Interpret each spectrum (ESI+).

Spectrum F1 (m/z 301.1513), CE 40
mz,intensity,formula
70.0654,100,C4H8N+
116.0709,44,C5H10NO2+
150.0666,20,C7H8N3O+
186.0877,15,C7H12N3O3+
196.9869,18,
200.9810,14,
204.9910,18,
212.9809,80,
214.9979,14,
215.9681,15,
Tentative composition C12H21N4O5+. This spectrum alone may not be enough to confirm it.

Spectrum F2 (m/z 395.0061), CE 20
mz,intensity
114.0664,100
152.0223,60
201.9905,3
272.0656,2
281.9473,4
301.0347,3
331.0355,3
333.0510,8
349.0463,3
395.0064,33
Small ions: 114.0664 C4H8N3O+. Tentative formulas, best first: C10H12N4O9PS+, score 0.35; C14H9Cl2N6O4+, score 0.11. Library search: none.

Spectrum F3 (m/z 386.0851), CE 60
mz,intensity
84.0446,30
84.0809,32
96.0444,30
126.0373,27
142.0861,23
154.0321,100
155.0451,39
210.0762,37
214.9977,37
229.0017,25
Small ions: 155.0451 C6H7N2O3+, 142.0861 C7H12NO2+, 96.0444 C5H6NO+, 84.0809 C5H10N+, 84.0446 C4H6NO+. Formula: undetermined. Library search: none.

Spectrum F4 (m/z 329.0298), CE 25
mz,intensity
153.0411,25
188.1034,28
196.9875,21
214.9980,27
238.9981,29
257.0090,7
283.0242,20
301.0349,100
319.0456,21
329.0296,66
Reads as metal adduct ion.

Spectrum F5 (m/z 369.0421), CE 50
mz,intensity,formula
74.0057,80,C2H4NS+
101.0231,73,C4H5O3+
120.0112,72,C3H6NO2S+
120.9952,82,C3H5O3S+
122.0268,43,C3H8NO2S+
140.0163,51,C6H6NOS+
142.0319,47,C6H8NOS+
156.0112,61,C6H6NO2S+
158.0268,40,C6H8NO2S+
186.0218,100,C7H8NO3S+
Ion C11H17N2O8S2+, likely [M+H]+ of C11H16N2O8S2; structure open. Class: Carboxylic acids and derivatives. A better scan would help confirm this.

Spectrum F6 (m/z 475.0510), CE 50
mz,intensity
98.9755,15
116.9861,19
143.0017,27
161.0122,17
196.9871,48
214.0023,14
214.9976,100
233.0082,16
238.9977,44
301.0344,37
Formula: undetermined. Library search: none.

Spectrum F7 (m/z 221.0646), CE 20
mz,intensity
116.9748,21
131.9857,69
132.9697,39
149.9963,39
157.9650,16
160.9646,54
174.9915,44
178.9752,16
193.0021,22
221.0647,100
Formula: undetermined. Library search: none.

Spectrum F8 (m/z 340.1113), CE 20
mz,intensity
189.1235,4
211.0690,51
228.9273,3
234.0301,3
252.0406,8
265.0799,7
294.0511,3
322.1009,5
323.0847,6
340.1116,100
Losses from the precursor: NH3 to 323.0847, H2O to 322.1009, C2H5NO2 to 265.0799, C5H7NO3 to 211.0690. Tentative formulas, best first: C12H19N3NaO7+, score 0.10. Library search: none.

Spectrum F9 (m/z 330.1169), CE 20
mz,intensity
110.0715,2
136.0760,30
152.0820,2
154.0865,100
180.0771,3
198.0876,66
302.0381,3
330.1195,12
Small ions: 154.0865 C8H12NO2+, 136.0760 C8H10NO+. Formula: undetermined. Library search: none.

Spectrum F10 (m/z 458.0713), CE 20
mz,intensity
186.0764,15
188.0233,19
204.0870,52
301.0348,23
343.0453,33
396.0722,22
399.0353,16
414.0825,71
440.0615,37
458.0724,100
Losses from the precursor: H2O to 440.0615, CO2 to 414.0825. Tentative formulas, best first: C21H16NO11+, score 0.69. Assuming C21H16NO11+: fragment formulas: 440.0615 C21H14NO10+, 414.0825 C20H16NO9+, 399.0353 C19H11O10+, 396.0722 C20H14NO8+, 343.0453 C17H11O8+, 301.0348 C15H9O7+. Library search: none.

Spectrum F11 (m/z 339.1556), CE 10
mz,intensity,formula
177.1025,100,C10H13N2O+
339.1553,32,C16H23N2O6+ precursor
Tentative composition C16H23N2O6+.

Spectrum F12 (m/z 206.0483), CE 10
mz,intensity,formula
160.0429,52,C6H10NO2S+ loss of CH2O2
206.0484,100,C7H12NO4S+ precursor
Ion C7H12NO4S+, likely [M+H]+ of C7H11NO4S; structure open. Class: Carboxylic acids and derivatives.
Chance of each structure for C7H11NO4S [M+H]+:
Telmesteine, CCOC(=O)N1CSCC1C(=O)O (0.26)
1,4-thiazepane-3,5-dicarboxylic acid, O=C(O)C1CCSCC(C(=O)O)N1 (0.05)
none of these (0.69)

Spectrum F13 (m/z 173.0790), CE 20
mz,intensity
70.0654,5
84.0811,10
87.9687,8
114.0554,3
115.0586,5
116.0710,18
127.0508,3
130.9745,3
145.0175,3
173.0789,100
Small ions: 127.0508 C5H7N2O2+, 116.0710 C5H10NO2+, 114.0554 C5H8NO2+, 70.0654 C4H8N+. Formula: undetermined. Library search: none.

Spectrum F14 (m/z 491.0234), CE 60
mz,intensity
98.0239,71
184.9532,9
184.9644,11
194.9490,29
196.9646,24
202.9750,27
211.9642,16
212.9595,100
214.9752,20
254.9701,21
Reads as inorganic or metal-containing ion.

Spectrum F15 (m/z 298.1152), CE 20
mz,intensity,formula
100.0760,7,C5H10NO+
114.0664,8,C4H8N3O+
136.0620,100,C5H6N5+
151.9837,9,
177.0331,11,
178.0726,11,C7H8N5O+
226.0301,10,
262.0940,9,C11H12N5O3+ loss of 2 H2O
280.1052,13,C11H14N5O4+ loss of H2O
298.1153,70,C11H16N5O5+ precursor
Tentative composition C11H16N5O5+.

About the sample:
Study organism: Homo sapiens
Title: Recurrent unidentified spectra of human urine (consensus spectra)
